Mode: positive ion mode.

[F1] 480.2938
71.0494 (153) "C4H7O+"; 81.0700 (96) "C6H9+"; 86.0964 (77); 95.0855 (104) "C7H11+"; 99.0440 (639) "C5H7O2+"; 104.1070 (1000); 105.1104 (81); 107.0856 (88) "C8H11+"; 109.0647 (75) "C7H9O+"; 116.0708 (82); 184.0737 (242) "C9H12O4+•"; 190.0861 (73) "C11H12NO2+"; 207.1132 (168); 313.1548 (217); 382.3467 (973); 383.3498 (288); 403.2486 (87) "C24H35O5+ (C2H7NO2 lost)"; 445.2589 (534) "C26H37O6+ (H2O + NH3 lost)"; 446.2622 (141); 463.2690 (875) "C26H39O7+ (NH3 lost)"; 463.2993 (79); 464.2721 (304)
Interpretation: Best ion formula, uncertain: C26H42NO7+. A better scan would help confirm this. Retention 225 s.

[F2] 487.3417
81.0700 (48) "C6H9+"; 93.0699 (72) "C7H9+"; 95.0855 (114) "C7H11+"; 107.0857 (87) "C8H11+"; 109.1013 (64) "C8H13+"; 119.0858 (105) "C9H11+"; 121.1013 (112) "C9H13+"; 123.0807 (72) "C8H11O+"; 133.1015 (78) "C10H13+"; 135.1168 (54) "C10H15+"; 149.0965 (55) "C10H13O+"; 159.1168 (52) "C12H15+"; 162.1125 (202); 175.1484 (73) "C13H19+"; 185.1320 (52) "C14H17+"; 219.1371 (67) "C14H19O2+"; 262.7494 (48); 265.1430 (75) "C15H21O4+"; 289.0450 (57); 399.9654 (48); 401.2393 (52); 487.3416 (1000) "C30H47O5+ (precursor)"
Interpretation: Likely formula C30H46O5 ([M+H]+, ion C30H47O5+). Retention 277 s.

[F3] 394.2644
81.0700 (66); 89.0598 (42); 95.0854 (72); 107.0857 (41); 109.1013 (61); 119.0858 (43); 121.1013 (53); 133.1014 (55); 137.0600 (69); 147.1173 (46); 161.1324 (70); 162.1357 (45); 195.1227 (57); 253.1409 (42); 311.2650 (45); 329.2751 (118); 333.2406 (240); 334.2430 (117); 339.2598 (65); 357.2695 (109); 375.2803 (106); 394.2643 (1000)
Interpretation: Small ions: 161.1324 C12H17+, 147.1173 C11H15+, 137.0600 C8H9O2+, 133.1014 C10H13+, 121.1013 C9H13+, 119.0858 C9H11+, 109.1013 C8H13+, 107.0857 C8H11+, 95.0854 C7H11+, 89.0598 C4H9O2+, 81.0700 C6H9+. Often a marker: 89.0598 (polyethylene glycol unit); isomers are possible. Retention 269 s.

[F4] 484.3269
79.0544 (107) "C6H7+"; 81.0700 (277) "C6H9+"; 83.0857 (121) "C6H11+"; 84.0446 (118) "C4H6NO+"; 89.0597 (266); 91.0542 (100) "C7H7+"; 93.0700 (128) "C7H9+"; 95.0855 (196) "C7H11+"; 107.0856 (229) "C8H11+"; 109.1013 (142) "C8H13+"; 114.0551 (112) "C5H8NO2+"; 121.1014 (154) "C9H13+"; 123.0807 (93) "C8H11O+"; 133.0862 (159); 133.1015 (181) "C10H13+"; 135.1169 (109) "C10H15+"; 142.0505 (100) "C6H8NO3+"; 149.1327 (109) "C11H17+"; 159.1170 (111) "C12H15+"; 366.2636 (1000) "C21H36NO4+"; 367.2674 (336); 413.3040 (131)
Interpretation: Best ion formula, uncertain: C26H46NO7+. Retention 266 s.

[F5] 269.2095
55.0546 (89) "C4H7+"; 57.0703 (140) "C4H9+"; 67.0545 (186) "C5H7+"; 69.0701 (224) "C5H9+"; 81.0700 (134) "C6H9+"; 83.0856 (152) "C6H11+"; 91.8875 (86); 93.0698 (149) "C7H9+"; 95.0855 (286) "C7H11+"; 97.0649 (105) "C6H9O+"; 97.1011 (121) "C7H13+"; 98.9842 (214); 107.0855 (170) "C8H11+"; 109.1013 (216) "C8H13+"; 111.0803 (85) "C7H11O+"; 121.1013 (216) "C9H13+"; 123.0805 (89); 123.1168 (96) "C9H15+"; 135.0030 (172); 135.1169 (155) "C10H15+"; 205.1955 (156); 269.2086 (1000) "C14H30NaO3+ (precursor)"
Interpretation: Likely formula C14H30O3 ([M+Na]+, ion C14H30NaO3+). Another ion of the same compound would help confirm this. Retention 326 s.

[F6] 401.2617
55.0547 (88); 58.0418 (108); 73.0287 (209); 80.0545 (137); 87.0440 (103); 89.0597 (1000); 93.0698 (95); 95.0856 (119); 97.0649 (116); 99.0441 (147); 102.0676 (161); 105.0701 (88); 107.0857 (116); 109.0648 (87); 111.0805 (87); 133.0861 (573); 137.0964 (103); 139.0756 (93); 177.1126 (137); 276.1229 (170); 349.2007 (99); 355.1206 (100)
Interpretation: Small ions: 139.0756 C8H11O2+, 137.0964 C9H13O+, 133.0861 C6H13O3+, 111.0805 C7H11O+, 109.0648 C7H9O+, 107.0857 C8H11+, 105.0701 C8H9+, 99.0441 C5H7O2+, 97.0649 C6H9O+, 95.0856 C7H11+, 93.0698 C7H9+, 89.0597 C4H9O2+, 87.0440 C4H7O2+, 73.0287 C3H5O2+, 55.0547 C4H7+. Often a marker: 133.0861 (polyethylene glycol unit), 89.0597 (polyethylene glycol unit); isomers are possible. Retention 205 s.

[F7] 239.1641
57.0704 (138) "C4H9+"; 59.0496 (496) "C3H7O+"; 69.0702 (241) "C5H9+"; 81.0699 (156) "C6H9+"; 83.0855 (183) "C6H11+"; 89.0597 (359); 93.0698 (172) "C7H9+"; 95.0855 (300) "C7H11+"; 97.0648 (139) "C6H9O+"; 105.0336 (999) "C7H5O+"; 105.0698 (138) "C8H9+"; 109.1013 (249) "C8H13+"; 121.1013 (326) "C9H13+"; 123.0805 (758) "C8H11O+"; 133.0860 (133); 163.0753 (1000); 163.1115 (132) "C11H15O+ (C3H8O2 lost)"; 164.0785 (191); 195.1232 (137); 198.2219 (138); 203.1432 (160) "C14H19O+ (2 H2O lost)"; 221.1540 (124) "C14H21O2+ (H2O lost)"
Interpretation: Best ion formula, uncertain: C14H23O3+. Retention 258 s.
Chance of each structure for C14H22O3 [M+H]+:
- 10% 2-[(3S,4R)-4-methyl-2-oxo-3-(3-oxobutyl)cyclohexyl]propanal, CC(=O)CCC1C(=O)C(C(C)C=O)CCC1C
- 6% 2,6-dimethyl-2,6-bis(2-oxopropyl)cyclohexan-1-one, CC(=O)CC1(C)CCCC(C)(CC(C)=O)C1=O
- 84% something else

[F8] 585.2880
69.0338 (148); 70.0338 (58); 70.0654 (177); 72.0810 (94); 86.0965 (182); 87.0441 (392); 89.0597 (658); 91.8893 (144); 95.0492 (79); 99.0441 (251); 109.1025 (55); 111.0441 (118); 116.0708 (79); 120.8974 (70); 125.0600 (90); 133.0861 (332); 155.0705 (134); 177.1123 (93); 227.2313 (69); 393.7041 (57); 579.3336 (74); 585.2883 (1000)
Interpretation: Small ions: 155.0705 C8H11O3+, 133.0861 C6H13O3+, 125.0600 C7H9O2+, 116.0708 C5H10NO2+, 111.0441 C6H7O2+, 99.0441 C5H7O2+, 95.0492 C6H7O+, 89.0597 C4H9O2+, 87.0441 C4H7O2+, 86.0965 C5H12N+, 72.0810 C4H10N+, 70.0654 C4H8N+, 69.0338 C4H5O+. Often a marker: 133.0861 (polyethylene glycol unit), 89.0597 (polyethylene glycol unit), 86.0965 (leucine or isoleucine immonium); isomers are possible. Retention 164 s.

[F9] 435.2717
57.0703 (58) "C4H9+"; 67.9465 (51); 69.0424 (44); 69.0702 (69) "C5H9+"; 85.0648 (78) "C5H9O+"; 89.0596 (65); 91.8884 (119); 93.0700 (138) "C7H9+"; 95.0855 (97) "C7H11+"; 97.0649 (145) "C6H9O+"; 107.0855 (72) "C8H11+"; 109.1011 (75) "C8H13+"; 113.0598 (98) "C6H9O2+"; 135.1168 (66) "C10H15+"; 163.1117 (65) "C11H15O+"; 208.9786 (61); 236.7590 (69); 264.8798 (68); 375.2499 (162) "C21H36NaO4+ (C2H4O2 lost)"; 435.2714 (1000) "C23H40NaO6+ (precursor)"
Interpretation: Best ion formula, uncertain: C23H40NaO6+. Retention 295 s.
Chance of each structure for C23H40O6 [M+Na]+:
- 11% CCCCCCC(O)CC=CCCCCCCC(C(=O)OC)=C(O)C(=O)OCC
- 89% something else

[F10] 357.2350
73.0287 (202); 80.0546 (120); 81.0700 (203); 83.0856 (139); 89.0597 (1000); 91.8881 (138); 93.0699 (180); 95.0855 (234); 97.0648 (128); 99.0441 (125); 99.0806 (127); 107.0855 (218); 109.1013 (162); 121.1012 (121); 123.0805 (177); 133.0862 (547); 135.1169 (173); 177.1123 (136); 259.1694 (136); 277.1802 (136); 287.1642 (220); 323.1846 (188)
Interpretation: Small ions: 135.1169 C10H15+, 133.0862 C6H13O3+, 123.0805 C8H11O+, 121.1012 C9H13+, 109.1013 C8H13+, 107.0855 C8H11+, 99.0806 C6H11O+, 99.0441 C5H7O2+, 97.0648 C6H9O+, 95.0855 C7H11+, 93.0699 C7H9+, 89.0597 C4H9O2+, 83.0856 C6H11+, 81.0700 C6H9+, 73.0287 C3H5O2+. Often a marker: 133.0862 (polyethylene glycol unit), 89.0597 (polyethylene glycol unit); isomers are possible. Retention 233 s.

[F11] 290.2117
55.0548 (120) "C4H7+"; 81.0700 (73) "C6H9+"; 83.0492 (88) "C5H7O+"; 93.0699 (69) "C7H9+"; 95.0856 (69) "C7H11+"; 99.0442 (65) "C5H7O2+"; 101.0598 (153) "C5H9O2+"; 107.0857 (90) "C8H11+"; 109.0650 (61) "C7H9O+"; 109.1012 (86) "C8H13+"; 121.1014 (49) "C9H13+"; 123.1173 (49) "C9H15+"; 135.0807 (54) "C9H11O+"; 145.1012 (48) "C11H13+"; 166.0862 (189) "C9H12NO2+"; 169.0861 (79); 190.1593 (434) "C13H20N+"; 191.1624 (85); 237.1484 (64); 255.1593 (174); 274.2172 (62); 290.2113 (1000) "C18H28NO2+ (precursor)"
Interpretation: Best ion formula, uncertain: C18H28NO2+. Retention 220 s.

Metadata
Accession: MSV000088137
